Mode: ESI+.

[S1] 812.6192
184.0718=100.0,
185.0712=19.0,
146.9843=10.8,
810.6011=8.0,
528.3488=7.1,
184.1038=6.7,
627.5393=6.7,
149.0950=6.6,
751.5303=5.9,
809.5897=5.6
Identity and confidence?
Likely the lipid PC 38:3 (C46H86NO8P, [M+H]+). A better scan would help confirm this. Estimated probability 0.81. Eluted at 813 s.
Peak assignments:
146.9843 C4H4O4P+
149.0950 C10H13O+
184.0718 C5H15NO4P+

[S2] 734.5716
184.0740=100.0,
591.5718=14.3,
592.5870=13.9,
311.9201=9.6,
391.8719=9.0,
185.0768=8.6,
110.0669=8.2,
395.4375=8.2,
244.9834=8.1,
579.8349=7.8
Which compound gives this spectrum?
Best ion formula, uncertain: C40H81NO8P+. Estimated probability 0.73. Eluted at 770 s.
Peak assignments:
184.0740 C12H10NO+

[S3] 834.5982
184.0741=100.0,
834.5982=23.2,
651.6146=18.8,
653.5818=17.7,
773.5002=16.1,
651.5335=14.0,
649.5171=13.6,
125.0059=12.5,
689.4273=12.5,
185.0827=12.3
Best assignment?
Likely the lipid PC 40:6 (C48H84NO8P, [M+H]+). Estimated probability 0.76. Eluted at 757 s.
Peak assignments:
184.0741 C12H10NO+
185.0827 C12H11NO+•
649.5171 C43H69O4+
653.5818 C44H77O3+
834.5982 C48H85NO8P+ (precursor)

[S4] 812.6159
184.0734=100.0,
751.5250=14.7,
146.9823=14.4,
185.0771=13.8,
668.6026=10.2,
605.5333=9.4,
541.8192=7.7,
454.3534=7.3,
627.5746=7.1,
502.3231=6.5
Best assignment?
Composition C46H87NO8P+; not identified further. Eluted at 816 s.

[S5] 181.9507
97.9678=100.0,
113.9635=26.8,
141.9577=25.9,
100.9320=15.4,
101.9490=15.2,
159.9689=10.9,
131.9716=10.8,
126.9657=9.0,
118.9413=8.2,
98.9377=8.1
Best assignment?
Reads as inorganic or metal-containing ion. Estimated probability 0.80. Eluted at 1003 s.

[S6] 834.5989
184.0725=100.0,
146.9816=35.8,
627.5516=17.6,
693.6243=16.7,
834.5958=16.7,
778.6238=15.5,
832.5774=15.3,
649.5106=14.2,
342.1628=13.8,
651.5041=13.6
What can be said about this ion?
C48H85NO8P+; most likely C48H84NO8P as [M+H]+. No structure assigned. Eluted at 765 s.

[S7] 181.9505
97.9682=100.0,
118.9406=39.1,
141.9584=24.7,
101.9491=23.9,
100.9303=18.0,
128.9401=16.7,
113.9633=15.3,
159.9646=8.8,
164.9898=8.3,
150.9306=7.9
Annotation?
Reads as inorganic or metal-containing ion. Estimated probability 0.65. Eluted at 998 s.

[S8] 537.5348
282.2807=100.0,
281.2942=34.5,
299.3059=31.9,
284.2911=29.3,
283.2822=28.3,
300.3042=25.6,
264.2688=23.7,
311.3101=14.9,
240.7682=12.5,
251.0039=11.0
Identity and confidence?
Best ion formula, uncertain: C34H69N2O2+. Eluted at 842 s.

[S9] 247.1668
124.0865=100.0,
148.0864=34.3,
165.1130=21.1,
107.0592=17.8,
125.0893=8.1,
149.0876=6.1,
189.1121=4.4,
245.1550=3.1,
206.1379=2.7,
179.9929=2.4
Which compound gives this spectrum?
Best ion formula, uncertain: C12H19N6+. Estimated probability 0.74. Eluted at 978 s.
Peak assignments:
107.0592 C6H7N2+
124.0865 C6H10N3+
148.0864 C8H10N3+
165.1130 C8H13N4+
189.1121 C10H13N4+

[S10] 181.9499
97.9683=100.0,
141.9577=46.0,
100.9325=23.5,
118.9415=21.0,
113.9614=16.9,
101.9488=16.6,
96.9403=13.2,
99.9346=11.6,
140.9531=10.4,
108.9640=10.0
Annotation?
Reads as inorganic or metal-containing ion. Estimated probability 0.80. Eluted at 1014 s.

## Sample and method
Organism or sample type: Mus musculus
Acquired on: maXis
Preparation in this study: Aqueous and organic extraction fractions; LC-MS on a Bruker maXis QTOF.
Extract: aqueous
Dataset: Mouse dataset
Keywords: Mouse
